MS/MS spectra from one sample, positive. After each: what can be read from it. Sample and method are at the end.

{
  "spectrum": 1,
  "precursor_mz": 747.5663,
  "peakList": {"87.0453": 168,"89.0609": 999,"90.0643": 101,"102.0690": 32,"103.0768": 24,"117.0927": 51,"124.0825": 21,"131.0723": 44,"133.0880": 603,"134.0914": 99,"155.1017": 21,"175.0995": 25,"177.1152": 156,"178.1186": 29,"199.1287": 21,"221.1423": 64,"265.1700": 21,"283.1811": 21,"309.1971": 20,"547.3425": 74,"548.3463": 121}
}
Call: Best ion formula, uncertain: C40H80N2O8P+. Another ion of the same compound would help confirm this. Elutes at 692 s.

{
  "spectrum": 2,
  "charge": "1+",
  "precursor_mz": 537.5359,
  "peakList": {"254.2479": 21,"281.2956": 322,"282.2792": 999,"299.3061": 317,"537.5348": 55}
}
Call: [M+H]+ of C34H68N2O2; probably N-[2-(hexadecanoylamino)ethyl]hexadecanamide, CCCCCCCCCCCCCCCC(=O)NCCNC(=O)CCCCCCCCCCCCCCC or a near isomer. Elutes at 690 s.
Peak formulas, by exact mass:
  537.5348 C34H69N2O2+ precursor
  299.3061 C18H39N2O+
  282.2792 C18H36NO+
  281.2956 C18H37N2+
Ranked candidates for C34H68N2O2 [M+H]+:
  N-[2-(hexadecanoylamino)ethyl]hexadecanamide, CCCCCCCCCCCCCCCC(=O)NCCNC(=O)CCCCCCCCCCCCCCC (0.73)
  2-hexyl-N-[2-(2-hexyldecanoylamino)ethyl]decanamide, CCCCCCCCC(CCCCCC)C(=O)NCCNC(=O)C(CCCCCC)CCCCCCCC (0.04)
  something else (0.23)

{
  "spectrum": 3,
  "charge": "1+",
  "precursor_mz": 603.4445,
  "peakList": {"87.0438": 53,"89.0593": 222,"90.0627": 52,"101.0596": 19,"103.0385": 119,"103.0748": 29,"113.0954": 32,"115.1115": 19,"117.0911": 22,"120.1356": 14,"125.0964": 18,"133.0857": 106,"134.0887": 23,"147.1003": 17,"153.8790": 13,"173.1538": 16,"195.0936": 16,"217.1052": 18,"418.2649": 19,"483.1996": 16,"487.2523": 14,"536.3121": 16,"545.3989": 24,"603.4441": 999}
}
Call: Likely formula C31H64O9 ([M+Na]+, ion C31H64NaO9+). Another ion of the same compound would help confirm this. Elutes at 684 s.
Peak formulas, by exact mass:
  603.4441 C31H64NaO9+ precursor
  217.1052 C8H18NaO5+
  173.1538 C10H21O2+
  125.0964 C8H13O+
  117.0911 C6H13O2+
  115.1115 C7H15O+
  113.0954 C7H13O+
  103.0748 C5H11O2+
  103.0385 C4H7O3+
  101.0596 C5H9O2+
  87.0438 C4H7O2+

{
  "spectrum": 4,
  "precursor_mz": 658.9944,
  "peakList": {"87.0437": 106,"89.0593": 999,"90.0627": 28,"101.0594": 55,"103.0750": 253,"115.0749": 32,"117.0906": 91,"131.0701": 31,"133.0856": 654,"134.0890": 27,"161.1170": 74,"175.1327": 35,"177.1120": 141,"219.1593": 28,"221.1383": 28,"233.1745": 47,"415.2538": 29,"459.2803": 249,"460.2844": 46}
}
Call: Small ions: 89.0593 C4H9O2+, 87.0437 C4H7O2+. Commonly read as 89.0593 (polyethylene glycol unit), though other structures fit. Elutes at 689 s.

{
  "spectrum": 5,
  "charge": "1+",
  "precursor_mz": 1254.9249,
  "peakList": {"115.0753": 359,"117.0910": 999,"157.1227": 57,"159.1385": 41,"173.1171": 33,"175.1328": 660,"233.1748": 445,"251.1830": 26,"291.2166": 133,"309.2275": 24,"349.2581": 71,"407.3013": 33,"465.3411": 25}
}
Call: [M+NH4]+ of C63H128O22, probably CC(O)COC(C)COC(C)COC(C)COC(C)COC(C)COC(C)COC(C)COC(C)COC(C)COC(C)COC(C)COC(C)COC(C)COC(C)COC(C)COC(C)COC(C)COC(C)COC(C)COC(C)CO. Elutes at 690 s.
Peak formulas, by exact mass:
  349.2581 C18H37O6+
  291.2166 C15H31O5+
  233.1748 C12H25O4+
  175.1328 C9H19O3+
  159.1385 C9H19O2+
  157.1227 C9H17O2+
  117.0910 C6H13O2+
  115.0753 C6H11O2+
Ranked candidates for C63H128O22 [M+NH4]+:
  CC(O)COC(C)COC(C)COC(C)COC(C)COC(C)COC(C)COC(C)COC(C)COC(C)COC(C)COC(C)COC(C)COC(C)COC(C)COC(C)COC(C)COC(C)COC(C)COC(C)COC(C)CO (0.74)
  something else (0.26)

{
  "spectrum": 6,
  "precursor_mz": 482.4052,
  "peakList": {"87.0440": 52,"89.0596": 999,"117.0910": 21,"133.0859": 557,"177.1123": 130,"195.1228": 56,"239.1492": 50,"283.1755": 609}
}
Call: Likely formula C25H52O7 ([M+NH4]+, ion C25H56NO7+). Elutes at 686 s.
Peak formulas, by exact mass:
  283.1755 C12H27O7+
  239.1492 C10H23O6+
  195.1228 C8H19O5+
  87.0440 C4H7O2+
Ranked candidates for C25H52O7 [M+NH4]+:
  CCCCCCCCCCCCCOCCOCCOCCOCCOCCOCCO (0.27)
  CCCCCCCCCCCC(C)OCCOCCOCCOCCOCCOCCO (in silico) (0.08)
  something else (0.65)

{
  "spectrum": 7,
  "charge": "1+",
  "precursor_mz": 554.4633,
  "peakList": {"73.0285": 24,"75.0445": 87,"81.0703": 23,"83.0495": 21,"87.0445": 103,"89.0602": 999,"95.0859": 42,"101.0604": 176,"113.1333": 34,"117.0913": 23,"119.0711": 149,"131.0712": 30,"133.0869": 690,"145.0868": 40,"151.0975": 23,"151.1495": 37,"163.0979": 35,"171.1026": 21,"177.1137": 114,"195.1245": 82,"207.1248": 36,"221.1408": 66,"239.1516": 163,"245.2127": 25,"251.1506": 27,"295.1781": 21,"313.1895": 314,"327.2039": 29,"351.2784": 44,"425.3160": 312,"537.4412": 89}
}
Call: Likely formula C29H60O8 ([M+NH4]+, ion C29H64NO8+). A better scan would help confirm this. Elutes at 686 s.
Peak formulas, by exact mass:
  239.1516 C13H21NO3+•
  119.0711 C5H11O3+
  101.0604 C5H9O2+
  95.0859 C7H11+
  87.0445 C4H7O2+
  75.0445 C3H7O2+
Ranked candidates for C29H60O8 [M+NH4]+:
  CCCCCCCCCCCCCCCOCCOCCOCCOCCOCCOCCOCCO (0.22)
  CCCCCCCCCCCCCC(C)OCCOCCOCCOCCOCCOCCOCCO (in silico) (0.06)
  something else (0.72)

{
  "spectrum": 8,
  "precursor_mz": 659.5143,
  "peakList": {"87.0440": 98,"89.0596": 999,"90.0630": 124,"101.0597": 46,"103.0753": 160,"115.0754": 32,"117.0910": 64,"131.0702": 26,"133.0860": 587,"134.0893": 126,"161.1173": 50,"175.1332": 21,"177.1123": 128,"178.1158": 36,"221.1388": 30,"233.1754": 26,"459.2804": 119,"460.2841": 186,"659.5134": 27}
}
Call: Best ion formula, uncertain: C33H72NO11+. The selected precursor is its M+1 isotope peak. Elutes at 689 s.

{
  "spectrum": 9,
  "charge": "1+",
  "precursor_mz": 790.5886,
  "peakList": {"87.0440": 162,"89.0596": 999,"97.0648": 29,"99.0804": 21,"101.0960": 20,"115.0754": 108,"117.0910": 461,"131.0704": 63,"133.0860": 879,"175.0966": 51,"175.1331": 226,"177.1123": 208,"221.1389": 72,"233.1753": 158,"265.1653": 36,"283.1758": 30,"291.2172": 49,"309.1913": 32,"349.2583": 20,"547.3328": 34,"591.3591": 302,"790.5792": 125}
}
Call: Likely formula C39H80O14 ([M+NH4]+, ion C39H84NO14+). Elutes at 687 s.
Peak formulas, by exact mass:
  591.3591 C26H55O14+
  291.2172 C15H31O5+
  233.1753 C12H25O4+
  221.1389 C10H21O5+
  177.1123 C8H17O4+
  175.1331 C9H19O3+
  175.0966 C8H15O4+
  131.0704 C6H11O3+
  117.0910 C6H13O2+
  115.0754 C6H11O2+
  89.0596 C4H9O2+
  87.0440 C4H7O2+
Ranked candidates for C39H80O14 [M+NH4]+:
  CCCCCCCCCCCCCOCCOCCOCCOCCOCCOCCOCCOCCOCCOCCOCCOCCOCCO (0.30)
  CCCCCCCCCCCC(C)OCCOCCOCCOCCOCCOCCOCCOCCOCCOCCOCCOCCOCCO (in silico) (0.04)
  CC(C)CCCCCCCCCCOCCOCCOCCOCCOCCOCCOCCOCCOCCOCCOCCOCCOCCO (0.04)
  something else (0.62)

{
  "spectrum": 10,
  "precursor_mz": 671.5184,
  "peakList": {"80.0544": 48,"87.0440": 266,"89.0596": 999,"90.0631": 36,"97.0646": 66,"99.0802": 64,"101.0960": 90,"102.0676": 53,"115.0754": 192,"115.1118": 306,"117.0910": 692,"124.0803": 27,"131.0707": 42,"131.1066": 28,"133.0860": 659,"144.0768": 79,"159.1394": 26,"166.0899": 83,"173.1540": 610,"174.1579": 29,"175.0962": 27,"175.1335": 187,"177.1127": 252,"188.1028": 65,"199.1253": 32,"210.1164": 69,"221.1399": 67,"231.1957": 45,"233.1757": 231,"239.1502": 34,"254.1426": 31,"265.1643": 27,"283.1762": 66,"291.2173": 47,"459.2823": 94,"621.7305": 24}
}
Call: Small ions: 173.1540 C10H21O2+, 144.0768 C5H10N3O2+, 117.0910 C6H13O2+, 115.1118 C7H15O+, 115.0754 C6H11O2+, 101.0960 C6H13O+, 89.0596 C4H9O2+, 87.0440 C4H7O2+. Commonly read as 89.0596 (polyethylene glycol unit), though other structures fit. Elutes at 681 s.

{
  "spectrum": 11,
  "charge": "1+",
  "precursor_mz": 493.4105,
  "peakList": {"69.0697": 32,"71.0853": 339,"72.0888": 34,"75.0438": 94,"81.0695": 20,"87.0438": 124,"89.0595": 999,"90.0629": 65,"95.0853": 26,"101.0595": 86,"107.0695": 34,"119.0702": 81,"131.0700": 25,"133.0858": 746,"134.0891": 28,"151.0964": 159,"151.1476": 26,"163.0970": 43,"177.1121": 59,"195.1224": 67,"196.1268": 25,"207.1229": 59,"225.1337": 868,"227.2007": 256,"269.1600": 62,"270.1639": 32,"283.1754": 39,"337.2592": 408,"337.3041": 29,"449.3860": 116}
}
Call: Best ion formula, uncertain: C27H57O7+. Elutes at 690 s.
Peak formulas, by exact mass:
  337.2592 C17H37O6+
  269.1600 C11H25O7+
  227.2007 C14H27O2+
  225.1337 C9H21O6+
  207.1229 C9H19O5+
  195.1224 C8H19O5+
  163.0970 C7H15O4+
  151.0964 C6H15O4+
  119.0702 C5H11O3+
  101.0595 C5H9O2+
  87.0438 C4H7O2+
  75.0438 C3H7O2+
  71.0853 C5H11+

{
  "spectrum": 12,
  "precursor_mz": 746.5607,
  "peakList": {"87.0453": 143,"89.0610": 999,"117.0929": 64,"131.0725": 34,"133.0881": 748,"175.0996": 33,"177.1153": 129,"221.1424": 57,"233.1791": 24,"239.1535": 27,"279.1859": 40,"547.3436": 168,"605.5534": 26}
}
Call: Best ion formula, uncertain: C37H80NO13+. A better scan would help confirm this. Elutes at 685 s.

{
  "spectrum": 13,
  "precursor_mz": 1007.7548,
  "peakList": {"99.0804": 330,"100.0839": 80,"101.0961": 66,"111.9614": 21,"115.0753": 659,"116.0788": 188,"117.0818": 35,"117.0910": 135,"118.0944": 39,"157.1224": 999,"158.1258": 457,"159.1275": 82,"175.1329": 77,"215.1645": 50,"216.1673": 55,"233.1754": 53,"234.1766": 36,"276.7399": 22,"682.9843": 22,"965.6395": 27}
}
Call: Small ions: 157.1224 C9H17O2+, 117.0910 C6H13O2+, 115.0753 C6H11O2+, 101.0961 C6H13O+, 99.0804 C6H11O+. Elutes at 686 s.

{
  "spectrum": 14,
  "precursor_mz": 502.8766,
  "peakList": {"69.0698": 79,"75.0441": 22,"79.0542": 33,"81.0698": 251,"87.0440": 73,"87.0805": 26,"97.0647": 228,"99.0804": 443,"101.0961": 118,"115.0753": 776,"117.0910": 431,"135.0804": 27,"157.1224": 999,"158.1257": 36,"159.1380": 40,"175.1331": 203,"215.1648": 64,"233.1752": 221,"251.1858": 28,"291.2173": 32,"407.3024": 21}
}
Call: Small ions: 157.1224 C9H17O2+, 117.0910 C6H13O2+, 115.0753 C6H11O2+, 101.0961 C6H13O+, 99.0804 C6H11O+, 97.0647 C6H9O+, 87.0440 C4H7O2+, 81.0698 C6H9+, 69.0698 C5H9+. Elutes at 687 s.

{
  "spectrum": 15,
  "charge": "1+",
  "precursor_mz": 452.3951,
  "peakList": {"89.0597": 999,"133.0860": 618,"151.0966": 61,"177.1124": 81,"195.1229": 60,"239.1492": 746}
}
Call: [M+NH4]+ of C24H50O6; probably CCCCCCCCCCCCCCOCCOCCOCCOCCOCCO or a near isomer. Elutes at 682 s.
Peak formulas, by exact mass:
  239.1492 C10H23O6+
  195.1229 C8H19O5+
  151.0966 C6H15O4+
Ranked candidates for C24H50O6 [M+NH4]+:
  CCCCCCCCCCCCCCOCCOCCOCCOCCOCCO (0.75)
  something else (0.25)

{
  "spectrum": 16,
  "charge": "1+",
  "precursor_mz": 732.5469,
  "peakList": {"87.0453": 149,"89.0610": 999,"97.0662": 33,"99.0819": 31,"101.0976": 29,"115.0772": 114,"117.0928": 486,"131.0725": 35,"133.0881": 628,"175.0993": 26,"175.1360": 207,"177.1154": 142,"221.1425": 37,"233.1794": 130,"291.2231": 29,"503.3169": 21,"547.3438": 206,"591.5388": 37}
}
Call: Best ion formula, uncertain: C36H78NO13+. A better scan would help confirm this. Elutes at 685 s.

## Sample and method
Organism: Escherichia coli
Instrument: Orbitrap ID-X
Preparation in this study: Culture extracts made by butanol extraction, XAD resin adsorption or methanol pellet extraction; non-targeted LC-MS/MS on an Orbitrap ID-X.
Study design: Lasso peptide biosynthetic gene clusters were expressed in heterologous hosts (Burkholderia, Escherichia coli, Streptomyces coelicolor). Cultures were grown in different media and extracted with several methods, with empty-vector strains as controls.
Extract: XAD resin
Method: Orbitrap ID-X LC-MS/MS
Title: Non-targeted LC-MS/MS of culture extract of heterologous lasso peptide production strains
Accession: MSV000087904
